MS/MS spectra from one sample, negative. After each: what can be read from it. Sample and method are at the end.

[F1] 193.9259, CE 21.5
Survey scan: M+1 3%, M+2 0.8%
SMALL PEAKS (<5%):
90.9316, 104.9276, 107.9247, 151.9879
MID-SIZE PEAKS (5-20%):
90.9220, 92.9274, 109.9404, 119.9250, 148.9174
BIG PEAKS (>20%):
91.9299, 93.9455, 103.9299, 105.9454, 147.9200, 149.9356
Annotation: Likely inorganic or metal-containing ion. tR 10.6 min.

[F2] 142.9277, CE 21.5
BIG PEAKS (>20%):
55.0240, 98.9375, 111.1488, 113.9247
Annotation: Likely inorganic or metal-containing ion. tR 10.6 min.

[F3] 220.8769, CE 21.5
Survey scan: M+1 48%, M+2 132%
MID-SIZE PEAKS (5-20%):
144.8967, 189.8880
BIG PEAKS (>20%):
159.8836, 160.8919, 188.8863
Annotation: Likely inorganic or metal-containing ion. tR 10.6 min.

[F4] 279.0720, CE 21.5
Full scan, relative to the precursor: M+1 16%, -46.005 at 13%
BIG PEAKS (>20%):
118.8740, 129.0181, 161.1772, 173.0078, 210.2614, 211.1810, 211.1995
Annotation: Composition C10H15O9-; not identified further. This scan alone may not settle the call. tR 10.6 min.

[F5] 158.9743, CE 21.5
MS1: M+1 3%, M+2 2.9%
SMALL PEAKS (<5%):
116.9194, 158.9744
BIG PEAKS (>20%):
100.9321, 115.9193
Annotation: Likely inorganic or metal-containing ion. tR 10.6 min.

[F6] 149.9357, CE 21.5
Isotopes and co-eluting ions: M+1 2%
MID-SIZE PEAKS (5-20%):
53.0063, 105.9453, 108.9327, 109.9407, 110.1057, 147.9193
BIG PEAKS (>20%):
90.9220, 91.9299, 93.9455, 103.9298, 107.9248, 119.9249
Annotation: Likely inorganic or metal-containing ion. tR 10.6 min.

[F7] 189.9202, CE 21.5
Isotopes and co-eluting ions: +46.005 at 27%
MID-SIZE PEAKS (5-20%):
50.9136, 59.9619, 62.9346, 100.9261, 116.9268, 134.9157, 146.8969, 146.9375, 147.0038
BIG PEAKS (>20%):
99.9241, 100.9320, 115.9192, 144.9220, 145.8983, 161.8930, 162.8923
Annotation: Likely inorganic or metal-containing ion. tR 10.6 min.

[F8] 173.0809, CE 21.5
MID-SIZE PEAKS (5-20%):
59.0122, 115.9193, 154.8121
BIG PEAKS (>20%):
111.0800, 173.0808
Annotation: Likely inorganic or metal-containing ion. This scan alone may not settle the call. tR 10.6 min.

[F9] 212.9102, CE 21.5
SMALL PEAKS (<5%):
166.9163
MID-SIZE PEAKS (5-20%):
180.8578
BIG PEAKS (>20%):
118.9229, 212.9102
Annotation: Likely inorganic or metal-containing ion. This scan alone may not settle the call. tR 10.7 min.

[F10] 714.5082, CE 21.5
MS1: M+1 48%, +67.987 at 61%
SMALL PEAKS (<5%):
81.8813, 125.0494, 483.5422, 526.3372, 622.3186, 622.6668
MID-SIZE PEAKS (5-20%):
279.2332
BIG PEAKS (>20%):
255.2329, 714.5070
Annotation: Ion C39H73NO8P-, likely [M-H]- of C39H74NO8P; structure open. tR 10.7 min.
Peak assignments: 255.2329: C16H31O2-; 279.2332: C18H31O2-; 714.5070: precursor

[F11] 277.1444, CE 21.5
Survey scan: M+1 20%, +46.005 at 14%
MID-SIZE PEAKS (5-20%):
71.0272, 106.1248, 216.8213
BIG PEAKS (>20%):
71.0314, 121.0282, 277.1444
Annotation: Best ion formula, uncertain: C16H21O4-. tR 10.7 min.

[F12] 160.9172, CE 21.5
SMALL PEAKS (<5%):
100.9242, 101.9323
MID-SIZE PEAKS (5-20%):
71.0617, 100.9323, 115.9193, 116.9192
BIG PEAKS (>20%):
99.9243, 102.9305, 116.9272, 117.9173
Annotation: Likely inorganic or metal-containing ion. The spectrum may be mixed. tR 10.7 min.

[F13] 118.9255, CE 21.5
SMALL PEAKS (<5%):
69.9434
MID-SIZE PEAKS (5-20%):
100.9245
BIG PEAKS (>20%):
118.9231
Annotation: Likely inorganic or metal-containing ion. This scan alone may not settle the call. The spectrum may be mixed. tR 10.7 min.

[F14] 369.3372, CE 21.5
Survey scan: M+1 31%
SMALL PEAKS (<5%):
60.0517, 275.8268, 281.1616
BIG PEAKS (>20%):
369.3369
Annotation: Best ion formula, uncertain: C23H45O3-. This scan alone may not settle the call. tR 10.7 min.

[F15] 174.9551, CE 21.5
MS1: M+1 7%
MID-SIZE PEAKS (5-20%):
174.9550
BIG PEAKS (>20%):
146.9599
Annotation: Likely inorganic or metal-containing ion. This scan alone may not settle the call. tR 10.7 min.

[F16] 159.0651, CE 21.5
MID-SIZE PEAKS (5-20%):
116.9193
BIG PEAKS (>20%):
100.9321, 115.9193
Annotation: Likely inorganic or metal-containing ion. The spectrum may be mixed. tR 10.7 min.

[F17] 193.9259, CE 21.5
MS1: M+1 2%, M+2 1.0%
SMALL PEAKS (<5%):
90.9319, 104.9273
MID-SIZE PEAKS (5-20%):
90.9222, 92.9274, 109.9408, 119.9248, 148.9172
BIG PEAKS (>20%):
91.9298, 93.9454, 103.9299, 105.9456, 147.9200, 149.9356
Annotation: Likely inorganic or metal-containing ion. tR 10.8 min.

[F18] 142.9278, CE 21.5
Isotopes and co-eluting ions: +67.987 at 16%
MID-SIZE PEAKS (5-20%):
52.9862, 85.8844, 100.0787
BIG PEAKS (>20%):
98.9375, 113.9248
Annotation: Likely inorganic or metal-containing ion. This scan alone may not settle the call. tR 10.8 min.

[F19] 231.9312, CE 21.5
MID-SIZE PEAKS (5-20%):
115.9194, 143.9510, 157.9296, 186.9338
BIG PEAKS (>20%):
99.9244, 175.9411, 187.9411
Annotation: Likely inorganic or metal-containing ion. tR 10.8 min.

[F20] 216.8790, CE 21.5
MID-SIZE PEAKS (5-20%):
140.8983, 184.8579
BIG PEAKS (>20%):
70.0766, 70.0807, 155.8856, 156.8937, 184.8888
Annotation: Likely inorganic or metal-containing ion. tR 10.8 min.

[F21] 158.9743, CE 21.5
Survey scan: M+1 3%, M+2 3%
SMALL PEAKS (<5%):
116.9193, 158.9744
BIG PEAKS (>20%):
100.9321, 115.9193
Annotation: Likely inorganic or metal-containing ion. tR 10.8 min.

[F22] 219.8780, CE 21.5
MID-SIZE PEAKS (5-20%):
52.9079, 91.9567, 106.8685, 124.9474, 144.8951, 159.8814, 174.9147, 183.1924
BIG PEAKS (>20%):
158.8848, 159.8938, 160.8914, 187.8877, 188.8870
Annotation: Likely inorganic or metal-containing ion. tR 10.8 min.

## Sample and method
Sample origin: Solanum lycopersicum
Mass spectrometer: Thermo Q Exactive Plus Orbitrap
Material: roots
Extract: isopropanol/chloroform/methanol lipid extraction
Method: C30 reversed phase, negative mode
Treatment: hypoxia (48 h waterlogging)
Strain: Moneymaker
Title: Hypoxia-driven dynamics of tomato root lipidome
